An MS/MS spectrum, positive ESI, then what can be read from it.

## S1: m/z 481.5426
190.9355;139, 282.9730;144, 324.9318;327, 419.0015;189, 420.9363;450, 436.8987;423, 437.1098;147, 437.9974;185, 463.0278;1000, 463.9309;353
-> Likely inorganic or metal-containing ion. RT = 423 s

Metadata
Organism or sample type: Fungi
Mass spectrometer: amaZon X
Preparation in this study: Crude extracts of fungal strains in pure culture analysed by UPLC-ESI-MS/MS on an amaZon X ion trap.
Material: crude extract of pure fungal culture
Setting: root endosphere isolate
Method: UPLC-ESI-MS/MS, amaZon X
Study: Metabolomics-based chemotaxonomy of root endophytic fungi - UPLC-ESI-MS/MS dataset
Tags: Endophytes, Fungi
